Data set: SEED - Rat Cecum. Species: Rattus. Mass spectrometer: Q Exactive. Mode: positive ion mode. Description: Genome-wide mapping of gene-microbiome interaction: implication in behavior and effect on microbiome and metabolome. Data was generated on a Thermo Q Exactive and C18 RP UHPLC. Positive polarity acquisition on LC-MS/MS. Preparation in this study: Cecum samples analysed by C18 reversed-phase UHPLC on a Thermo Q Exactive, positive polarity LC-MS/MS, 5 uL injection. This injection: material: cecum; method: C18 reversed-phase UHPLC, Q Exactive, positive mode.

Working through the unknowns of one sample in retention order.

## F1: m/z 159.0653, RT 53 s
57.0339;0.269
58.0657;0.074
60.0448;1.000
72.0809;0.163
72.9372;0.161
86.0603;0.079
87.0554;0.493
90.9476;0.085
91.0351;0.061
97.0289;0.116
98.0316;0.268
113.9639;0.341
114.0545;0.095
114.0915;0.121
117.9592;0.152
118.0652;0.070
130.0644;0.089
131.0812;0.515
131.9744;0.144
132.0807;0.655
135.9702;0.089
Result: Small ions: 130.0644 C9H8N+, 114.0545 C5H8NO2+, 97.0289 C5H5O2+, 87.0554 C3H7N2O+, 86.0603 C4H8NO+, 57.0339 C3H5O+.

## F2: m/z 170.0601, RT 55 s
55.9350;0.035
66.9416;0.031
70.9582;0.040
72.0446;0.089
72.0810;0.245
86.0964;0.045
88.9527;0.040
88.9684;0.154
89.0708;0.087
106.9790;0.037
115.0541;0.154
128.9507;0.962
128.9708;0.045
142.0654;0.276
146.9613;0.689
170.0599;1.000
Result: The ion is C11H8NO+. May be an in-source fragment. Some main peaks are unassigned, so the spectrum may be mixed.

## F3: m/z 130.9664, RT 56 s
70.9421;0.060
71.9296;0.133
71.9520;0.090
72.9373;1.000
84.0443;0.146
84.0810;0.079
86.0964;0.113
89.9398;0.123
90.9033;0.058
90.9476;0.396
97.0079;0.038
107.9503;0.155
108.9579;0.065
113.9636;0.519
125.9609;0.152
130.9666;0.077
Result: Likely inorganic or metal-containing ion.

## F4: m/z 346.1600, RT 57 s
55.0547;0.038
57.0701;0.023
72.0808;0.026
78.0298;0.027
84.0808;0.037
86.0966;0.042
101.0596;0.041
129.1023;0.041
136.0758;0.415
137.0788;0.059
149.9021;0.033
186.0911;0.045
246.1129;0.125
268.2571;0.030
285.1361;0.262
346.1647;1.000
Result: Small ions: 136.0758 C8H10NO+, 129.1023 C6H13N2O+, 101.0596 C5H9O2+, 86.0966 C5H12N+, 84.0808 C5H10N+, 72.0808 C4H10N+, 57.0701 C4H9+, 55.0547 C4H7+. Commonly read as 136.0758 (tyrosine immonium), though other structures fit.

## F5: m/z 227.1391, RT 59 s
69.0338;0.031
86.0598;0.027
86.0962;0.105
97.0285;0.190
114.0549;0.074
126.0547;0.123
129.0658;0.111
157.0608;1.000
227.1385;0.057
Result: [M+H]+ of C11H18N2O3; best candidate, uncertain: pentobarbital, CCCC(C)C1(CC)C(=O)NC(=O)NC1=O.
Assigned peaks: 86.0962 = C5H12N+; 97.0285 = C5H5O2+; 114.0549 = C5H8NO2+; 126.0547 = C6H8NO2+; 129.0658 = C5H9N2O2+; 157.0608 = C6H9N2O3+; 227.1385 = C11H19N2O3+ (precursor)
Chance of each structure for C11H18N2O3 [M+H]+: pentobarbital, CCCC(C)C1(CC)C(=O)NC(=O)NC1=O (0.62); Amobarbital, CCC1(CCC(C)C)C(=O)N=C(O)NC1=O (0.14); 5-ethyl-5-pentan-3-yl-1,3-diazinane-2,4,6-trione, CCC(CC)C1(CC)C(=O)NC(=O)NC1=O (0.08); none of these (0.16)

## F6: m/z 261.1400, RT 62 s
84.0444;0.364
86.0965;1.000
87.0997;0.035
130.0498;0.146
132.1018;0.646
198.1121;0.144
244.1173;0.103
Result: Small ions: 84.0444 C4H6NO+. Commonly read as 84.0444 (glutamate or glutamine fragment), though other structures fit.

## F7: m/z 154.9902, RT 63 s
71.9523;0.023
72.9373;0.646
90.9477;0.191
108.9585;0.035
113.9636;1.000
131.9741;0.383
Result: Likely inorganic or metal-containing ion.

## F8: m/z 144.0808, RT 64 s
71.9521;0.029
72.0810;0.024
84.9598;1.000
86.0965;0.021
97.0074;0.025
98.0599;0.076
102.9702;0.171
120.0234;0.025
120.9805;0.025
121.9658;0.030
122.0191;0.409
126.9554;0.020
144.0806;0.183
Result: Likely inorganic or metal-containing ion. This scan alone may not settle the call.
